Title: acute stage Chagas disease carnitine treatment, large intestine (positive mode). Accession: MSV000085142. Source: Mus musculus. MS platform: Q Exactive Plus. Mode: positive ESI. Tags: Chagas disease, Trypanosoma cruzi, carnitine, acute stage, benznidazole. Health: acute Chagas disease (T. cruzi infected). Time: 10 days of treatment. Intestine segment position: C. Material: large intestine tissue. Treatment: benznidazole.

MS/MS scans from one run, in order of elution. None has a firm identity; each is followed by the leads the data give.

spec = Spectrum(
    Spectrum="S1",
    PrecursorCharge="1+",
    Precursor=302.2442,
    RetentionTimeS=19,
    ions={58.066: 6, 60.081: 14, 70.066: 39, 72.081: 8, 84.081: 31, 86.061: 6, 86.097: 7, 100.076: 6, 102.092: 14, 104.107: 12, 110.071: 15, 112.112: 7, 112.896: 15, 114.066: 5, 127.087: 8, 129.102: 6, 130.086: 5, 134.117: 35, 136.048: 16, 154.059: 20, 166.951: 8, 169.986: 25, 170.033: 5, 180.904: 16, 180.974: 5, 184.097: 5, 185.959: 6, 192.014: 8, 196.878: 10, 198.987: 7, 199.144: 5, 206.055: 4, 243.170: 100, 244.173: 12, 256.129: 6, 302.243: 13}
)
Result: Best ion formula, uncertain: C15H32N3O3+.
Peak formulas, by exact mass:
  302.243 C15H32N3O3+ precursor
  243.170 C12H23N2O3+ (C3H9N lost)
  199.144 C10H19N2O2+ (C5H13NO lost)
  134.117 C6H16NO2+ (C9H16N2O lost)
  130.086 C6H12NO2+ (C9H20N2O lost)
  129.102 C6H13N2O+ (C9H19NO2 lost)
  127.087 C6H11N2O+ (C9H21NO2 lost)
  114.066 C4H8N3O+ (C11H24O2 lost)
  112.112 C7H14N+ (C8H18N2O3 lost)
  110.071 C5H8N3+ (C10H24O3 lost)
  104.107 C5H14NO+ (C10H18N2O2 lost)
  102.092 C5H12NO+
  100.076 C5H10NO+
  86.097 C5H12N+
  86.061 C4H8NO+
  84.081 C5H10N+
  72.081 C4H10N+
  70.066 C4H8N+
  60.081 C3H10N+
  58.066 C3H8N+

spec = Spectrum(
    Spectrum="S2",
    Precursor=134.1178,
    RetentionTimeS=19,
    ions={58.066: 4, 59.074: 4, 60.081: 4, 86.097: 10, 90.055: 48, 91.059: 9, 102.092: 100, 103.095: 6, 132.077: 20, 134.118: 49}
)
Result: C6H16NO2+; most likely C6H16NO2 as [M]+. No structure assigned. This scan alone may not settle the call.
Peak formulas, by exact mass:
  134.118 C6H16NO2+ precursor
  102.092 C5H12NO+ (CH4O lost)
  90.055 C3H8NO2+ (C3H8 lost)
  86.097 C5H12N+ (CH4O2 lost)
  60.081 C3H10N+ (C3H6O2 lost)
  58.066 C3H8N+ (C3H8O2 lost)
Possible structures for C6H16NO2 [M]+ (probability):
  0.16 COC(O)C[N+](C)(C)C (in silico)
  0.84 something else

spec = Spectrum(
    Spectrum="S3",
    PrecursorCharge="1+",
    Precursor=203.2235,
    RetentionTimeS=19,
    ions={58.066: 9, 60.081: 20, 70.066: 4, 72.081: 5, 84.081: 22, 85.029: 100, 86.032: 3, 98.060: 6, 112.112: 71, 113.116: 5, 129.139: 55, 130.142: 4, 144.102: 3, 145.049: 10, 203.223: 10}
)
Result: Best structure, with high confidence: Spermine, NCCCNCCCCNCCCN (C10H26N4, [M+H]+). Much of the strong signal is not assigned to this ion.

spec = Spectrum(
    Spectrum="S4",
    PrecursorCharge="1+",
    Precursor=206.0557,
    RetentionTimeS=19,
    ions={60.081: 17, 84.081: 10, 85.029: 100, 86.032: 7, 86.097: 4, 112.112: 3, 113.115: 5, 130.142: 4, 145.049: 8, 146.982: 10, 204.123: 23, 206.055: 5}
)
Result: Ion formula C5H14NNaO4P+; adduct and structure open. This ion alone may not settle the call.

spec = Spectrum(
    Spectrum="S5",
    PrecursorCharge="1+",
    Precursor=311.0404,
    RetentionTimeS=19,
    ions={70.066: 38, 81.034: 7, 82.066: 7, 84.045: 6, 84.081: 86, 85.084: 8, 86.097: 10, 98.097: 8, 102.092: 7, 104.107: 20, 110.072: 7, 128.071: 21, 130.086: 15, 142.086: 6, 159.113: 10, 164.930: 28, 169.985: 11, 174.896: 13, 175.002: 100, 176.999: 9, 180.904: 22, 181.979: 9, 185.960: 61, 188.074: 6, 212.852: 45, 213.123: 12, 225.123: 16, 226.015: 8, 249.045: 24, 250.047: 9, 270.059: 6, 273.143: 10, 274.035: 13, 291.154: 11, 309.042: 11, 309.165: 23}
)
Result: Low-mass fragments fit 104.107 C5H14NO+, 102.092 C5H12NO+, 98.097 C6H12N+, 86.097 C5H12N+, 84.081 C5H10N+, 84.045 C4H6NO+, 82.066 C5H8N+, 81.034 C5H5O+, 70.066 C4H8N+. Often a marker: 104.107 (choline), 84.081 (lysine or pipecolate immonium), 70.066 (proline immonium); isomers are possible.

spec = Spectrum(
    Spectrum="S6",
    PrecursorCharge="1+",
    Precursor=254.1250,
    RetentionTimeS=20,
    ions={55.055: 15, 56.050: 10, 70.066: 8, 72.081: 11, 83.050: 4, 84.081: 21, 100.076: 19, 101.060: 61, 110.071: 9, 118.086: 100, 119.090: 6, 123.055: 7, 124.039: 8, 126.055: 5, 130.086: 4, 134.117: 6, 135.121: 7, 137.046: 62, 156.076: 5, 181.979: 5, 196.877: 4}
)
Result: Best ion formula, uncertain: C10H16N5O3+. This scan alone may not settle the call.
Peak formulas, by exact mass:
  156.076 C6H10N3O2+ (C4H6N2O lost)
  137.046 C5H5N4O+ (C5H11NO2 lost)
  130.086 C6H12NO2+ (C4H4N4O lost)
  126.055 C6H8NO2+ (C4H8N4O lost)
  124.039 C6H6NO2+ (C4H10N4O lost)
  123.055 C6H7N2O+ (C4H9N3O2 lost)
  118.086 C5H12NO2+ (C5H4N4O lost)
  110.071 C5H8N3+ (C5H8N2O3 lost)
  101.060 C5H9O2+ (C5H7N5O lost)
  100.076 C5H10NO+ (C5H6N4O2 lost)
  84.081 C5H10N+ (C5H6N4O3 lost)
  83.050 C5H7O+ (C5H9N5O2 lost)
  72.081 C4H10N+ (C6H6N4O3 lost)
  70.066 C4H8N+ (C6H8N4O3 lost)
  56.050 C3H6N+ (C7H10N4O3 lost)
  55.055 C4H7+ (C6H9N5O3 lost)
Possible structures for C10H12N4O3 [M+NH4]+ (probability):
  0.24 Didanosine, O=c1nc[nH]c2c1ncn2C1CCC(CO)O1
  0.76 something else

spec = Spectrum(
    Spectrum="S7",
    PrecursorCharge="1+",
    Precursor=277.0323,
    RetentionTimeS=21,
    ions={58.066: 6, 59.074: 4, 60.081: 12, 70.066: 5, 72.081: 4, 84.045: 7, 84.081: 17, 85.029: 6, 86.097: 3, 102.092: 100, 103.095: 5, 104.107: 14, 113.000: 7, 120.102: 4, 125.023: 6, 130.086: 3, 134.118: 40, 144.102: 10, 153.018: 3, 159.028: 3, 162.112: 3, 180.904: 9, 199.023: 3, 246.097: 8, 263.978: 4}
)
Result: Low-mass fragments fit 85.029 C4H5O2+, 84.045 C4H6NO+, 70.066 C4H8N+, 60.081 C3H10N+, 58.066 C3H8N+.

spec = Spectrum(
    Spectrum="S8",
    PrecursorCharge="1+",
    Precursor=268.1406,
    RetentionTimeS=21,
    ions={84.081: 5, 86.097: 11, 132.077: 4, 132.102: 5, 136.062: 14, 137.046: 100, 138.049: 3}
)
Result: C11H18N5O3+; most likely C11H17N5O3 as [M+H]+. No structure assigned. Likely class: Carboxylic acids and derivatives.
Peak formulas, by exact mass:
  137.046 C5H5N4O+ (C6H13NO2 lost)
  136.062 C5H6N5+ (C6H12O3 lost)
  132.102 C6H14NO2+ (C5H4N4O lost)
  132.077 C4H10N3O2+ (C7H8N2O lost)
  86.097 C5H12N+ (C6H6N4O3 lost)
  84.081 C5H10N+ (C6H8N4O3 lost)

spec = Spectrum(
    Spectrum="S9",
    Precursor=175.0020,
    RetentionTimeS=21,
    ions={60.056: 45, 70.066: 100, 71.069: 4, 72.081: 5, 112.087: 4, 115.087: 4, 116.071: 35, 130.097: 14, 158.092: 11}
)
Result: Not annotated.

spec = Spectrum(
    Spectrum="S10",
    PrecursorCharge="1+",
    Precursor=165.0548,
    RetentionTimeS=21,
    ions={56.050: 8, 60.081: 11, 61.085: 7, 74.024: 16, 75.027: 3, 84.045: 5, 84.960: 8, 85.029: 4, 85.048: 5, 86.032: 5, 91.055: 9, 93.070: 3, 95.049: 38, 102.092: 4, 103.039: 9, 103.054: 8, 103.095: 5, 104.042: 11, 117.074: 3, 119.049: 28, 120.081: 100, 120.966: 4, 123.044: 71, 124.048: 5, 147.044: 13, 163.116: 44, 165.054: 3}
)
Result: Precursor loses H2O to 147.044, C2H2O to 123.044, CH2O2 to 119.049. Low-mass fragments fit 103.054 C8H7+, 95.049 C6H7O+, 91.055 C7H7+, 60.081 C3H10N+, 56.050 C3H6N+.

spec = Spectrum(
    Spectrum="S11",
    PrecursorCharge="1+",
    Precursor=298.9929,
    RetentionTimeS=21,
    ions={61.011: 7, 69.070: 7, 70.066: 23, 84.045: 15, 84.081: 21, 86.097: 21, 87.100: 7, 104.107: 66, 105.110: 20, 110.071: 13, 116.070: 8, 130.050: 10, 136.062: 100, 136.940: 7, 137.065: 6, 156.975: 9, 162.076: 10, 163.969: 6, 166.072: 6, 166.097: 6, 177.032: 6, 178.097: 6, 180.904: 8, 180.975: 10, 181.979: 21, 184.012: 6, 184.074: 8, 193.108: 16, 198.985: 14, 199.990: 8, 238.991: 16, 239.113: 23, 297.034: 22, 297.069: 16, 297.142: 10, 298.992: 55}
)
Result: Low-mass fragments fit 86.097 C5H12N+, 84.081 C5H10N+, 84.045 C4H6NO+, 70.066 C4H8N+, 69.070 C5H9+. Often a marker: 84.081 (lysine or pipecolate immonium), 70.066 (proline immonium); isomers are possible.

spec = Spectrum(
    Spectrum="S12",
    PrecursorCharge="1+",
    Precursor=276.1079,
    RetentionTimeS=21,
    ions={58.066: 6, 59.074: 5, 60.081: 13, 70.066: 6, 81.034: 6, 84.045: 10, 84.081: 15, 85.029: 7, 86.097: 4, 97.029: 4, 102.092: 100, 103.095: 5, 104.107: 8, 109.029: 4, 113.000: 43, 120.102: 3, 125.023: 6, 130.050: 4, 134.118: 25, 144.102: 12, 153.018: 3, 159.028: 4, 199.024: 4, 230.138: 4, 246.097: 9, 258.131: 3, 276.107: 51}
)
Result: Low-mass fragments fit 134.118 C6H16NO2+, 104.107 C5H14NO+, 102.092 C5H12NO+, 85.029 C4H5O2+, 84.081 C5H10N+, 84.045 C4H6NO+, 81.034 C5H5O+, 70.066 C4H8N+, 60.081 C3H10N+, 58.066 C3H8N+. Often a marker: 84.081 (lysine or pipecolate immonium); isomers are possible.

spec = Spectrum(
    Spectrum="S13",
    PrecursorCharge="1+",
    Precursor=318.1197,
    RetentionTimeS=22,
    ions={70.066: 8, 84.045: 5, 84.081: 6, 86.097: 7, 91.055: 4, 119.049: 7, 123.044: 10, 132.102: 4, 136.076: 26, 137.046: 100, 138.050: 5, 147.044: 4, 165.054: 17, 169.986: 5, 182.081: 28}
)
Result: Candidate ion formulas, none certain: C14H24NO3S2+, score 0.83. The first would be C14H23NO3S2 as [M+H]+. If C14H24NO3S2+: fragments: 182.081 C9H12NO3+, 165.054 C9H9O3+, 137.046 C5H13S2+, 136.076 C8H10NO+, 132.102 C6H14NO2+, 123.044 C7H7O2+, 119.049 C8H7O+, 91.055 C7H7+, 86.097 C5H12N+, 84.081 C5H10N+, 84.045 C4H6NO+, 70.066 C4H8N+.

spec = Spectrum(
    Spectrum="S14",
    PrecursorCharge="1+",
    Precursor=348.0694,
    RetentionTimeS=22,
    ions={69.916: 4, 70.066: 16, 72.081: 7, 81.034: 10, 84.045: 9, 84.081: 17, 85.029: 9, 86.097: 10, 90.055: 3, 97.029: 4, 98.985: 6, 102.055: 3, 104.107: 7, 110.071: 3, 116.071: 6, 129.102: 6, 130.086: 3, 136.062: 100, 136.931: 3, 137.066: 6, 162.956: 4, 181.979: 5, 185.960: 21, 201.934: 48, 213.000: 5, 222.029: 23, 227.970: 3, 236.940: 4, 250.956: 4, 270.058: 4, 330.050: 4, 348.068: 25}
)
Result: Likely 3'-AMP, Nc1ncnc2c1ncn2C1OC(CO)C(OP(=O)(O)O)C1O or a close isomer (C10H14N5O7P, [M+H]+).
Peak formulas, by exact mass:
  348.068 C10H15N5O7P+ precursor
  129.102 C6H13N2O+
  116.071 C5H10NO2+
  98.985 H4O4P+
  86.097 C5H12N+
  85.029 C4H5O2+
  84.081 C5H10N+
  84.045 C4H6NO+
  81.034 C5H5O+
  72.081 C4H10N+
  70.066 C4H8N+
Possible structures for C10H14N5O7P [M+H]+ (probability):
  0.26 2'-Adenylic acid, Nc1ncnc2c1ncn2C1OC(CO)C(O)C1OP(=O)(O)O
  0.11 3'-AMP, Nc1ncnc2c1ncn2C1OC(CO)C(OP(=O)(O)O)C1O
  0.63 something else

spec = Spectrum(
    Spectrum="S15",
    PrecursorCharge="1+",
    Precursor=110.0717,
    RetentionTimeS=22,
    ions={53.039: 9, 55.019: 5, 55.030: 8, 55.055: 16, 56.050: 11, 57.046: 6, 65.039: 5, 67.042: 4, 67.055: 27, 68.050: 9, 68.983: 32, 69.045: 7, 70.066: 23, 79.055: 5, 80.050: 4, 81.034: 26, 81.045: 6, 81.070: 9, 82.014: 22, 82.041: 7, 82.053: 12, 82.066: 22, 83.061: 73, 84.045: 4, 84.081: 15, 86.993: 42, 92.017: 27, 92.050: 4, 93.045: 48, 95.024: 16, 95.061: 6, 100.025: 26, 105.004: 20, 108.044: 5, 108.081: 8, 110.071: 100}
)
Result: C5H8N3+; most likely C5H7N3 as [M+H]+. No structure assigned.

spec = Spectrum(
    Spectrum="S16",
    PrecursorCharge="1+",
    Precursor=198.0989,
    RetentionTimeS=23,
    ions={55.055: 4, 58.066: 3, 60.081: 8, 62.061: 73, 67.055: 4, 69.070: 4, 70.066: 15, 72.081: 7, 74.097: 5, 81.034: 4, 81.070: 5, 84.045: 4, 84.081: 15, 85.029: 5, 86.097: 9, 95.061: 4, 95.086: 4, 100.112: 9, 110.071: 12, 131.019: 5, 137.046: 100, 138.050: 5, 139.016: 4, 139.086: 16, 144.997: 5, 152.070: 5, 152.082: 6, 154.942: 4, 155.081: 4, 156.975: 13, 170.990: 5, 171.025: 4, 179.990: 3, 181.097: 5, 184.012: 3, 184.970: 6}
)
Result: Low-mass fragments fit 152.082 C7H10N3O+, 110.071 C5H8N3+, 86.097 C5H12N+, 72.081 C4H10N+, 70.066 C4H8N+, 62.061 C2H8NO+, 60.081 C3H10N+.
